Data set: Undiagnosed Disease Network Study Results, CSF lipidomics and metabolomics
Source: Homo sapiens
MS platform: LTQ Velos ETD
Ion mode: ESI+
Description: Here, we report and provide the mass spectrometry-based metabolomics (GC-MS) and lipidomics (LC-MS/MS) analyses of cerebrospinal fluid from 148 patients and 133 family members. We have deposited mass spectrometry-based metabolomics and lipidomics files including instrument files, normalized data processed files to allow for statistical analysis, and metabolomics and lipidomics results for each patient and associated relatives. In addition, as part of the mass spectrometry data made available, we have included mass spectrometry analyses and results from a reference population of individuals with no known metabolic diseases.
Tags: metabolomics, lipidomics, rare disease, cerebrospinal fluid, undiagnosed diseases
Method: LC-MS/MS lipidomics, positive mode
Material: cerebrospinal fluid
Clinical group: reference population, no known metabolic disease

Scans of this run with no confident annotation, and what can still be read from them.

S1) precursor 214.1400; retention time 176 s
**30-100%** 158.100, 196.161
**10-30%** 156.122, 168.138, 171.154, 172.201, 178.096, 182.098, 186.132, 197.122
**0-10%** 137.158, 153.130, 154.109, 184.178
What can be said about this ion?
Low-mass fragments fit 154.109 C6H12N5+. Formula: undetermined. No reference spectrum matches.

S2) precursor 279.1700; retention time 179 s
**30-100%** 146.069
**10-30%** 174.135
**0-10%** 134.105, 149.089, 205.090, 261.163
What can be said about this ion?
Ranked ion formulas (unconfirmed): C15H23N2O3+ (41% of fragment height). Top candidate: [M+H]+ of C15H22N2O3. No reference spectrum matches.

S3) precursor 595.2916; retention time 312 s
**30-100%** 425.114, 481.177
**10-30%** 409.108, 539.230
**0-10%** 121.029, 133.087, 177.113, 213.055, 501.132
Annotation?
Precursor loses C4H8 to 539.230. Low-mass fragments fit 133.087 C6H13O3+. Formula: undetermined. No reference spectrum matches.

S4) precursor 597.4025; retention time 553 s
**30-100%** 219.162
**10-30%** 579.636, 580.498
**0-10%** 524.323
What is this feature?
[M+NH4]+ of C34H49N3O5; best candidate, uncertain: Cn1c(=O)n(Cc2cc(C(C)(C)C)c(O)c(C(C)(C)C)c2)c(=O)n(Cc2cc(C(C)(C)C)c(O)c(C(C)(C)C)c2)c1=O. This ion alone may not settle the call. (p = 0.65).
Fragment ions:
219.162 = C12H19N4+

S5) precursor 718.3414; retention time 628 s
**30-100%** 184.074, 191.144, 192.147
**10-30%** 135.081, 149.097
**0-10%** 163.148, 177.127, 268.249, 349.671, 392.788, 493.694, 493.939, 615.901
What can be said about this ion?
Low-mass fragments fit 163.148 C12H19+, 149.097 C10H13O+, 135.081 C9H11O+. Formula: undetermined. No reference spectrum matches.

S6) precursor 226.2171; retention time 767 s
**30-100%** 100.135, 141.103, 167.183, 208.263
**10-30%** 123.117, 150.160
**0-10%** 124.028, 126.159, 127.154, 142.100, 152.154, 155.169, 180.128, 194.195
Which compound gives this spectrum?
Low-mass fragments fit 123.117 C9H15+. Formula: undetermined. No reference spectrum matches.

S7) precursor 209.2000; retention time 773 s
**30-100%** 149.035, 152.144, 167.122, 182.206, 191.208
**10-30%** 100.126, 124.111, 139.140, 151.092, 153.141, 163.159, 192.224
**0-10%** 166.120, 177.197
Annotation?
Precursor loses C2H6O to 163.159. Low-mass fragments fit 152.144 C10H18N+. Formula: undetermined. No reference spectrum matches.

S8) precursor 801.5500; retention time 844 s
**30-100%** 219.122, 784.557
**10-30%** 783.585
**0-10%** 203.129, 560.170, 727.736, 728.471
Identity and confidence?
Tentative composition C48H73N4O6+. A better scan would help confirm this. (p = 0.66).
Candidates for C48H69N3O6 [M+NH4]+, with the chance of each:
Irganox 3114, CC(C)(C)c1cc(Cn2c(=O)n(Cc3cc(C(C)(C)C)c(O)c(C(C)(C)C)c3)c(=O)n(Cc3cc(C(C)(C)C)c(O)c(C(C)(C)C)c3)c2=O)cc(C(C)(C)C)c1O 30%
other 70%
Fragment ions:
219.122 = C10H19O5+

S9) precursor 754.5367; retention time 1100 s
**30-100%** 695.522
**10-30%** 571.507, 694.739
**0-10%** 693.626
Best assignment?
Tentative composition C40H78NNaO8P+.
